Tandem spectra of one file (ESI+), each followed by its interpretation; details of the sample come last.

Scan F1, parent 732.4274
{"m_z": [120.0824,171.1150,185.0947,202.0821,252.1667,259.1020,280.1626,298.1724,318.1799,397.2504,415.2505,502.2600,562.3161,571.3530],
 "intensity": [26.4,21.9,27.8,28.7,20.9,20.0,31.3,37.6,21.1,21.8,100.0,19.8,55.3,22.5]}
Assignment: Likely formula C36H57N7O9 ([M+H]+, ion C36H58N7O9+). A better scan would help confirm this. Retention time: 4.1 min.
Assigned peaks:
- 185.0947: C11H11N3+•
- 202.0821: C7H12N3O4+
- 252.1667: C8H22N5O4+
- 259.1020: C8H19O9+
- 280.1626: C9H22N5O5+
- 298.1724: C9H24N5O6+
- 397.2504: C24H33N2O3+
- 415.2505: C14H35N6O8+
- 502.2600: C20H36N7O8+

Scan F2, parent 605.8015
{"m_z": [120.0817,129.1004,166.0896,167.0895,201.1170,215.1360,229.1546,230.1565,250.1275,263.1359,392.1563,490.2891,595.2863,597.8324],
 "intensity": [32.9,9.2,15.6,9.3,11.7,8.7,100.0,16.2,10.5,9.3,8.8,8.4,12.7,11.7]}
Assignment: Fragments with one fitting formula: 120.0817 C8H10N+. Possible markers: 120.0817 (phenylalanine immonium). Retention time: 4.2 min.

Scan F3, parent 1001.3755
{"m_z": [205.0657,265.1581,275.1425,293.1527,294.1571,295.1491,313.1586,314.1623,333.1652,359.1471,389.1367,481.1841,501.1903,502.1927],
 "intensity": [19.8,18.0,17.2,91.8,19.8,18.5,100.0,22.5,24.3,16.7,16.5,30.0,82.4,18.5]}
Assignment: Ion formula probably C50H63F6O10S2+. Retention time: 6.6 min.
Assigned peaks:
- 265.1581: C19H21O+
- 275.1425: C20H19O+

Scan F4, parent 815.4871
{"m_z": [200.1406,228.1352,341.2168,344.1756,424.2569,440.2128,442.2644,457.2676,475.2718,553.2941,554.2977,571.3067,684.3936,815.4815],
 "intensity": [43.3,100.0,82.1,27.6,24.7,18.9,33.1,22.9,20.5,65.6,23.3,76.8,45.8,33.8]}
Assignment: Ion formula probably C37H67N8O12+. Retention time: 4.4 min.
Assigned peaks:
- 228.1352: C10H18N3O3+
- 344.1756: C22H22N3O+
- 815.4815: C37H67N8O12+ (precursor)

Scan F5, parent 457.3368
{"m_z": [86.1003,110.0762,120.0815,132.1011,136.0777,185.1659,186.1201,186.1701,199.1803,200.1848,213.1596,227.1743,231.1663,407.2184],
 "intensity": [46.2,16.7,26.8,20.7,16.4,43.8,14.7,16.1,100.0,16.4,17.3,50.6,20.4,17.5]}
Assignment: Ion formula probably C23H45N4O5+. Retention time: 4.0 min.
Assigned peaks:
- 120.0815: C8H10N+
- 132.1011: C6H14NO2+
- 185.1659: C10H21N2O+
- 199.1803: C11H23N2O+
- 213.1596: C11H21N2O2+
- 227.1743: C12H23N2O2+

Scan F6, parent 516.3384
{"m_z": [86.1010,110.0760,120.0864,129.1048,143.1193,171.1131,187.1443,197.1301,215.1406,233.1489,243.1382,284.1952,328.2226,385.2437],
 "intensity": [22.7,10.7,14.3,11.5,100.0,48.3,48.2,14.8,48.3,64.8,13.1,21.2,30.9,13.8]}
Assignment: Likely formula C24H45N5O7 ([M+H]+, ion C24H46N5O7+). Likely class: Carboxylic acids and derivatives. Retention time: 4.0 min.
Assigned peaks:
- 171.1131: C8H15N2O2+
- 187.1443: C9H19N2O2+
- 215.1406: C13H17N3+•
- 233.1489: C10H21N2O4+
- 243.1382: C16H19O2+
- 328.2226: C16H30N3O4+
- 385.2437: C18H33N4O5+

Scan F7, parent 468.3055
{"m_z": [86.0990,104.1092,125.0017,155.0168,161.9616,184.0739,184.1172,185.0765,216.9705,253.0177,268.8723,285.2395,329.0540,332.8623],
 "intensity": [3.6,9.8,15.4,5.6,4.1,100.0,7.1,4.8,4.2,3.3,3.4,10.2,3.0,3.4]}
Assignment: Ion formula probably C22H47NO7P+. A better scan would help confirm this. Retention time: 6.1 min.
Assigned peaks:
- 184.0739: C5H15NO4P+

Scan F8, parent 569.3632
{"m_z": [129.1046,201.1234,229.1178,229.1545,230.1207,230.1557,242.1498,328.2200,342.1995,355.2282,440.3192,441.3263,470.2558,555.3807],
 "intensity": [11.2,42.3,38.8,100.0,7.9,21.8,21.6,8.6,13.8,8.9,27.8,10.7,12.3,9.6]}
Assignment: Ion formula probably C27H49N6O7+. A better scan would help confirm this. Retention time: 4.5 min.
Assigned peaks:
- 201.1234: C9H17N2O3+
- 229.1178: C10H17N2O4+
- 229.1545: C11H21N2O3+
- 242.1498: C11H20N3O3+
- 328.2200: C11H30N5O6+
- 342.1995: C11H28N5O7+
- 355.2282: C12H31N6O6+
- 441.3263: C19H45N4O7+

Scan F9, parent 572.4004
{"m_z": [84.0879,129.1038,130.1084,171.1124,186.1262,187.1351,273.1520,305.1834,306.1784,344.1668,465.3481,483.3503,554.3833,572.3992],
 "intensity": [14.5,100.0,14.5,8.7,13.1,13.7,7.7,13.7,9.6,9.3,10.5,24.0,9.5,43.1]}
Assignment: Composition C28H54N5O7+; not identified further. A better scan would help confirm this. Retention time: 5.7 min.

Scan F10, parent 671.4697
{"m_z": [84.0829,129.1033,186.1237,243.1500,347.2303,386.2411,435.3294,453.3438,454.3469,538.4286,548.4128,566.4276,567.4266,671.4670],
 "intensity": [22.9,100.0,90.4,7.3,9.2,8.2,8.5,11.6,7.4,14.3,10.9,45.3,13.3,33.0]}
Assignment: Likely formula C33H62N6O8 ([M+H]+, ion C33H63N6O8+). Retention time: 5.9 min.
Assigned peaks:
- 129.1033: C6H13N2O+
- 186.1237: C8H16N3O2+
- 243.1500: C15H19N2O+
- 386.2411: C17H32N5O5+
- 538.4286: C28H60NO8+
- 548.4128: C29H58NO8+
- 566.4276: C30H56N5O5+
- 567.4266: C31H57N3O6+•
- 671.4670: C33H63N6O8+ (precursor)

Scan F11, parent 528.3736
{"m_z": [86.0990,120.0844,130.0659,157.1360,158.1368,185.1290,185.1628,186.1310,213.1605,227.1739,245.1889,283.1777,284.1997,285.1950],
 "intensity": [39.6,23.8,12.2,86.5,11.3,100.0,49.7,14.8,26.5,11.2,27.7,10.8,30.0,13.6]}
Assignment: Ion formula probably C26H50N5O6+. Retention time: 4.2 min.
Assigned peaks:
- 130.0659: C9H8N+
- 185.1290: C9H17N2O2+
- 213.1605: C11H21N2O2+
Candidates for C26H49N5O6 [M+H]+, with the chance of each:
- CC(C)CC(N)C(=O)NC(C(=O)NC(C)C(=O)NC(CC(C)C)C(=O)NC(CC(C)C)C(=O)O)C(C)C, p=10%
- CCC(C)C(N)C(=O)NC(C(=O)NC(C)C(=O)NC(CC(C)C)C(=O)NC(C(=O)O)C(C)CC)C(C)C (in silico), p=4%
- none of these, p=86%

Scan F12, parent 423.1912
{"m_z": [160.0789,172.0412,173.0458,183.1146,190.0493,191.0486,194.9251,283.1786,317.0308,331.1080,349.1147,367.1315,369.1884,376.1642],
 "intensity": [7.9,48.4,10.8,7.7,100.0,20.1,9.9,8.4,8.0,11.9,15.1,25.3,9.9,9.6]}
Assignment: Likely formula C24H26N2O5 ([M+H]+, ion C24H27N2O5+). A better scan would help confirm this. Retention time: 5.5 min.
Assigned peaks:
- 190.0493: C10H8NO3+

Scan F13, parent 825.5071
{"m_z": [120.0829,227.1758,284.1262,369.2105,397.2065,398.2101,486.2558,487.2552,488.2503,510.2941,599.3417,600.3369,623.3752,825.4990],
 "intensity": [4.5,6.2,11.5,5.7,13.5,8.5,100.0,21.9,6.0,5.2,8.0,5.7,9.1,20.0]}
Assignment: Ion formula probably C39H69N8O11+. Retention time: 4.1 min.
Assigned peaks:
- 227.1758: C12H23N2O2+
- 284.1262: C13H14N7O+
- 486.2558: C21H36N5O8+
- 510.2941: C24H40N5O7+
- 825.4990: C39H69N8O11+ (precursor)

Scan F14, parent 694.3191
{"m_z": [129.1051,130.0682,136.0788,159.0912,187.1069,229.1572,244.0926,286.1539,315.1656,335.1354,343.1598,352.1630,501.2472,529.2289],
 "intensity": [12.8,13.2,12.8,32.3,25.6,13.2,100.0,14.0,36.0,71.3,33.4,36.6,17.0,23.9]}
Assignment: Likely formula C34H43N7O9 ([M+H]+, ion C34H44N7O9+). A better scan would help confirm this. Retention time: 4.2 min.
Assigned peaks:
- 159.0912: C10H11N2+
- 187.1069: C8H15N2O3+
- 229.1572: C14H19N3+•
- 244.0926: C9H14N3O5+
- 529.2289: C26H33N4O8+

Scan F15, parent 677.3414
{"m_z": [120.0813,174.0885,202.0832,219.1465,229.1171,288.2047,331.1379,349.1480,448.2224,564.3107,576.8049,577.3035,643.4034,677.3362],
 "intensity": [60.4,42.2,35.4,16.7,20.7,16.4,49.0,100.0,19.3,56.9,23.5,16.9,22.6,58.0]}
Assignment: Fragments with one fitting formula: 120.0813 C8H10N+. Possible markers: 120.0813 (phenylalanine immonium). Retention time: 4.5 min.

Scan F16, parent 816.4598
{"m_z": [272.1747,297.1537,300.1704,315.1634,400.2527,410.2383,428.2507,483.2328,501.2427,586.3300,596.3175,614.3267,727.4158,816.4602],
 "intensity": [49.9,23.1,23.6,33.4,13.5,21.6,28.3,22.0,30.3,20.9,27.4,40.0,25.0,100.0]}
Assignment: Ion formula probably C39H62N9O10+. Retention time: 4.1 min.
Assigned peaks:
- 297.1537: C12H25O8+
- 300.1704: C17H22N3O2+
- 586.3300: C24H44N9O8+
- 727.4158: C36H55N8O8+ (C3H7NO2 lost)
- 816.4602: C39H62N9O10+ (precursor)

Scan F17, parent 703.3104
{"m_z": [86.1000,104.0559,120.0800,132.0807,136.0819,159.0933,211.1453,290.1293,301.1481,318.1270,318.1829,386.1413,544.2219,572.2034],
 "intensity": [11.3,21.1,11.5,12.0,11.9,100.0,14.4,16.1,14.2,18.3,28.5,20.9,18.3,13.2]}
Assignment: Fragments with one fitting formula: 132.0807 C9H10N+, 120.0800 C8H10N+. Retention time: 4.6 min.

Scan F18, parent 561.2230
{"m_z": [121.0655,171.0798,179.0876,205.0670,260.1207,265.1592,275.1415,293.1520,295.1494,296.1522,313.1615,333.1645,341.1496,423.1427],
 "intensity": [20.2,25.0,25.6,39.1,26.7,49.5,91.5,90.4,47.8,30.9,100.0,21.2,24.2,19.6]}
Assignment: Fragments with one fitting formula: 121.0655 C8H9O+. Retention time: 6.5 min.

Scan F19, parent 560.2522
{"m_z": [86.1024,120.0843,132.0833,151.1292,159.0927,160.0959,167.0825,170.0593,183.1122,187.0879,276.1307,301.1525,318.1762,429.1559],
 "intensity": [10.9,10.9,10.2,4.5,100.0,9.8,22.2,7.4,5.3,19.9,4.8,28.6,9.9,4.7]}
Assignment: Ion formula probably C27H38N5O6S+. Retention time: 4.5 min.
Assigned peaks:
- 120.0843: C5H14NS+
- 132.0833: C6H14NS+
- 159.0927: C10H11N2+
- 167.0825: C8H11N2O2+
- 183.1122: C9H15N2O2+
- 276.1307: C9H18N5O5+

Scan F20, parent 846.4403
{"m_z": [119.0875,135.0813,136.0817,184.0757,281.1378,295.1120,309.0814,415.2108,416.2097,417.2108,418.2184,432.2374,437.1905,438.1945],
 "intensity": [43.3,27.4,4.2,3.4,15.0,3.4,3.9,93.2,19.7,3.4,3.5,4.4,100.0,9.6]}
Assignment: Ion formula probably C48H64NO12+. This ion alone may not settle the call. Retention time: 6.1 min.
Assigned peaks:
- 135.0813: C9H11O+
- 281.1378: C15H21O5+
- 415.2108: C24H31O6+
- 432.2374: C24H34NO6+
- 437.1905: C33H25O+

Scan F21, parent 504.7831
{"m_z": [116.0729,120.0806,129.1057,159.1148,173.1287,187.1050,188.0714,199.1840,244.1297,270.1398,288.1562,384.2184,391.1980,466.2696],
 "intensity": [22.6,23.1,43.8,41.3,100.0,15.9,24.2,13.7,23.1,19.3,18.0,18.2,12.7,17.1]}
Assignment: Fragments with one fitting formula: 120.0806 C8H10N+. Possible markers: 120.0806 (phenylalanine immonium). Retention time: 4.4 min.

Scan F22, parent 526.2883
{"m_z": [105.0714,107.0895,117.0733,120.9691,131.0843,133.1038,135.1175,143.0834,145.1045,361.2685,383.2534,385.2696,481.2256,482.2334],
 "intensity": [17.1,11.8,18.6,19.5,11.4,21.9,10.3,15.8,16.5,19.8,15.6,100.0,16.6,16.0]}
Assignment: Ion formula probably C27H45NO7P+. Retention time: 6.4 min.

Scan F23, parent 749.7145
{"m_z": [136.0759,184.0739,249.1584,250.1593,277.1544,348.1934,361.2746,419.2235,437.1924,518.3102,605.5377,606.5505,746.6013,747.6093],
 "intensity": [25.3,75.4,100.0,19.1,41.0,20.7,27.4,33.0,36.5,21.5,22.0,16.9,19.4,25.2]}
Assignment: Fragments with one fitting formula: 136.0759 C8H10NO+. Possible markers: 136.0759 (tyrosine immonium). Retention time: 6.2 min.

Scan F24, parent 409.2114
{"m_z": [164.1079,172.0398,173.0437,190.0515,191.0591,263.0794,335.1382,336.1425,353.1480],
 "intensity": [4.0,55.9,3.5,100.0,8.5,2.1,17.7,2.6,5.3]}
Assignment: Ion formula probably C24H29N2O4+. A better scan would help confirm this. Retention time: 5.6 min.

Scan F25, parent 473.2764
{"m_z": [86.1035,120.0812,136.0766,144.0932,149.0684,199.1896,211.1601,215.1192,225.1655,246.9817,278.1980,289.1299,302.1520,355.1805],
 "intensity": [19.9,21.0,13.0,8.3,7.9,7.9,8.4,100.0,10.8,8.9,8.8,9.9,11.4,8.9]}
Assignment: Fragments with one fitting formula: 136.0766 C8H10NO+, 120.0812 C8H10N+. Possible markers: 120.0812 (phenylalanine immonium). Retention time: 4.3 min.

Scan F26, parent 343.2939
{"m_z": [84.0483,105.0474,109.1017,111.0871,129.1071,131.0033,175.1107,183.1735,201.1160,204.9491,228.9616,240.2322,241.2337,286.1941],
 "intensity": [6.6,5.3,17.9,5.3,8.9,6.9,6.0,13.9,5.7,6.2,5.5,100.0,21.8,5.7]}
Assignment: Ion formula probably C19H39N2O3+. Likely class: Carboxylic acids and derivatives. A better scan would help confirm this. Retention time: 5.4 min.
Assigned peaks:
- 109.1017: C8H13+
- 183.1735: C12H23O+
- 240.2322: C15H30NO+

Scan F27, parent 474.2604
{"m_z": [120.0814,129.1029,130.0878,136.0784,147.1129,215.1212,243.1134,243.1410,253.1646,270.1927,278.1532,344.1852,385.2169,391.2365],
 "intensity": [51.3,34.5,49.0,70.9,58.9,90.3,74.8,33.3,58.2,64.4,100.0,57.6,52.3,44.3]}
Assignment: Fragments with one fitting formula: 147.1129 C6H15N2O2+, 129.1029 C6H13N2O+, 120.0814 C8H10N+. Possible markers: 120.0814 (phenylalanine immonium). Retention time: 4.1 min.

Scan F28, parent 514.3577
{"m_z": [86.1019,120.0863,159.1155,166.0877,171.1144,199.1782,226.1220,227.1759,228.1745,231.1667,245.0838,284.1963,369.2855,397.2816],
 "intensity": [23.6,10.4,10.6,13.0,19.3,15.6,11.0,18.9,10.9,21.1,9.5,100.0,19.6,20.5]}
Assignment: Ion formula probably C25H48N5O6+. Retention time: 4.2 min.
Assigned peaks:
- 226.1220: C15H16NO+
- 227.1759: C12H23N2O2+
- 228.1745: C16H22N+
- 284.1963: C14H26N3O3+
- 369.2855: C19H37N4O3+
- 397.2816: C20H37N4O4+
Candidates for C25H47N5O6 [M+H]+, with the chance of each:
- CCC(NC(=O)C(NC(=O)C(N)C(C)C)C(C)C)C(=O)NC(CC(C)C)C(=O)NC(C(=O)O)C(C)C, p=14%
- CCC(C)C(NC(=O)CNC(=O)C(N)CC(C)C)C(=O)NC(C(=O)NC(C(=O)O)C(C)C)C(C)CC (in silico), p=4%
- none of these, p=82%

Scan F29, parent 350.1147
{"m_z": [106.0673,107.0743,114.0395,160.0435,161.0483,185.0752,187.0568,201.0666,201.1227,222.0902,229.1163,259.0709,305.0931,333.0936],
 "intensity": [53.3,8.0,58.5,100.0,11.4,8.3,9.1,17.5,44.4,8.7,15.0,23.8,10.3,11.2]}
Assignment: Ion formula probably C16H20N3O4S+. A better scan would help confirm this. Retention time: 4.3 min.

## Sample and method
Source: Homo sapiens
Mass spectrometer: maXis
Study design: Longitudinal sputum samples from six adults with cystic fibrosis were collected over about a year through stable periods, exacerbations and antibiotic treatment. The study examines how the microbiome and metabolome change over time and across disease states.
Extract: ethyl acetate and methanol
Clinical group: cystic fibrosis
Method: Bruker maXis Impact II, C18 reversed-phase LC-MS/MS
Material: sputum
Project: Longitudinal CF Sputum Samples
Accession: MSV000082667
